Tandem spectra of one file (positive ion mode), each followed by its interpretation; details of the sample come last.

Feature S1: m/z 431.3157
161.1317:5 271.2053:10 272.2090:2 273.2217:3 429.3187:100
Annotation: C27H43O4+; most likely C27H42O4 as [M+H]+. No structure assigned. Some main peaks are unassigned, so the spectrum may be mixed. RT = 333 s

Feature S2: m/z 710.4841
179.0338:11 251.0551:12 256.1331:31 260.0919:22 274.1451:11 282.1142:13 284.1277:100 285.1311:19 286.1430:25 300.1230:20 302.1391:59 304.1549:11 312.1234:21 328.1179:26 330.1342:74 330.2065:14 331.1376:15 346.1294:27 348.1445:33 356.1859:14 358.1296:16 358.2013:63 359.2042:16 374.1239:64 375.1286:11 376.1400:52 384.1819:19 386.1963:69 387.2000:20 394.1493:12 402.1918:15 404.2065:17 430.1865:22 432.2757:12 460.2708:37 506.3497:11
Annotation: Ranked ion formulas (unconfirmed): C39H68NO10+ 0.71. Assuming C39H68NO10+: main product ions: 432.2757 C25H38NO5+, 386.1963 C22H28NO5+, 376.1400 C19H22NO7+, 374.1239 C19H20NO7+, 358.2013 C21H28NO4+, 358.1296 C19H20NO6+, 356.1859 C21H26NO4+, 348.1445 C18H22NO6+, 346.1294 C18H20NO6+, 330.2065 C20H28NO3+, 330.1342 C18H20NO5+, 328.1179 C18H18NO5+, 312.1234 C18H18NO4+, 304.1549 C17H22NO4+, 302.1391 C17H20NO4+, 300.1230 C17H18NO4+, 286.1430 C17H20NO3+, 284.1277 C17H18NO3+, 260.0919 C14H14NO4+, 256.1331 C16H18NO2+, 251.0551 C12H11O6+, 179.0338 C9H7O4+. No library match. RT = 399 s

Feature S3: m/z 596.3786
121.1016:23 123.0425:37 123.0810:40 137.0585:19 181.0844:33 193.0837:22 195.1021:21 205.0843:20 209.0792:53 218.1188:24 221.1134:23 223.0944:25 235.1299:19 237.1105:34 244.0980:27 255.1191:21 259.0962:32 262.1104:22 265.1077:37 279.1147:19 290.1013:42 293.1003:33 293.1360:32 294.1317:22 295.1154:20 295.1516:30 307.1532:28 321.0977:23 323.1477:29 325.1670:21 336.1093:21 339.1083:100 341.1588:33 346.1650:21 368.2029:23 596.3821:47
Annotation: Small ions: 121.1016 C9H13+. No formula scored well. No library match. RT = 374 s

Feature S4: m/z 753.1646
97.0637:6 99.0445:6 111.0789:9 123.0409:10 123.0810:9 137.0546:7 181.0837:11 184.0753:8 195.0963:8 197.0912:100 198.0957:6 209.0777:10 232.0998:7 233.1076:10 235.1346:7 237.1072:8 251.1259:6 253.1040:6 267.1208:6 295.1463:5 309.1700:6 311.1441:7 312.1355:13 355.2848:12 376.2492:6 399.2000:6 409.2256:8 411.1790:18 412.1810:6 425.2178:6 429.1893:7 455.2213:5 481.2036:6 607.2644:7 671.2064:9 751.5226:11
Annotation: Small ions: 99.0445 C5H7O2+. No formula scored well. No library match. RT = 338 s

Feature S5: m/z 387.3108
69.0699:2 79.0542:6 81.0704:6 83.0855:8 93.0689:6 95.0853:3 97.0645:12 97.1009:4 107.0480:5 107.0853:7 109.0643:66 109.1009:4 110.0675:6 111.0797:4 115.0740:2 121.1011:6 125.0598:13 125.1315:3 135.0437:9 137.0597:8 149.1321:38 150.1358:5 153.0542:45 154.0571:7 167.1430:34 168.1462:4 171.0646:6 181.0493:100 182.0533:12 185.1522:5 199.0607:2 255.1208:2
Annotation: Small ions: 167.1430 C11H19O+, 149.1321 C11H17+, 125.0598 C7H9O2+, 121.1011 C9H13+, 107.0853 C8H11+, 93.0689 C7H9+, 83.0855 C6H11+, 81.0704 C6H9+, 79.0542 C6H7+. No formula scored well. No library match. RT = 357 s

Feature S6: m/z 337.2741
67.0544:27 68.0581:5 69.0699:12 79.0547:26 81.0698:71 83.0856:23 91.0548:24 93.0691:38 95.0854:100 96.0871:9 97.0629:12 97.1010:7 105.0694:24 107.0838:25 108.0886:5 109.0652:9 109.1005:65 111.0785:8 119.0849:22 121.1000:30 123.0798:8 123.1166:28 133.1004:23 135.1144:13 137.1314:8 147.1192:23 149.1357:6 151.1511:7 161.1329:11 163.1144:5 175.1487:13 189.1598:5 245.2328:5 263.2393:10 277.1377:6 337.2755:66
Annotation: Ranked ion formulas (unconfirmed): C21H37O3+ 0.83. Assuming C21H37O3+: main product ions: 161.1329 C12H17+, 137.1314 C10H17+, 133.1004 C10H13+, 123.1166 C9H15+, 121.1000 C9H13+, 119.0849 C9H11+, 109.1005 C8H13+, 109.0652 C7H9O+, 105.0694 C8H9+, 97.1010 C7H13+, 95.0854 C7H11+, 93.0691 C7H9+, 91.0548 C7H7+, 83.0856 C6H11+, 81.0698 C6H9+, 79.0547 C6H7+, 69.0699 C5H9+, 67.0544 C5H7+. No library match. RT = 342 s

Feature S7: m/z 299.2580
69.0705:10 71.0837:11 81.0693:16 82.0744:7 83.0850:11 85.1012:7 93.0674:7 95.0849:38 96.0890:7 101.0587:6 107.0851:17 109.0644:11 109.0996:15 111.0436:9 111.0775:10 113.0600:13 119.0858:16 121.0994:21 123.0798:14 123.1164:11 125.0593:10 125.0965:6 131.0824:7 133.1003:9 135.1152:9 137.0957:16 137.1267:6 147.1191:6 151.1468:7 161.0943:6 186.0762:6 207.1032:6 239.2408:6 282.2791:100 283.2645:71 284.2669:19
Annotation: Composition C18H35O3+; not identified further. RT = 339 s

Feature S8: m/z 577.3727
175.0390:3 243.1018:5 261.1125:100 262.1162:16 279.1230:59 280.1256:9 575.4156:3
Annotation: Best ion formula, uncertain: C33H53O8+. RT = 366 s.
Assigned peaks: 279.1230 = C15H19O5+; 261.1125 = C15H17O4+; 243.1018 = C15H15O3+

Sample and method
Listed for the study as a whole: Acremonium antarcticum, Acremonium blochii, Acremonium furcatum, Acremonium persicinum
Acquired on: impact HD
Preparation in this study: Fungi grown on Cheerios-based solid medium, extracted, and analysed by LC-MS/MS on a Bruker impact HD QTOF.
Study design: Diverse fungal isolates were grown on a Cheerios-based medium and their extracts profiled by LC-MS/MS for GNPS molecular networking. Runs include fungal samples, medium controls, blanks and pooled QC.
Material: fungal culture extract
Medium: Cheerios-based medium
Title: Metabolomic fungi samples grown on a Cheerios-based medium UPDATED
Tags: Metabolomic, fungi, Microbes, Cheerios
MassIVE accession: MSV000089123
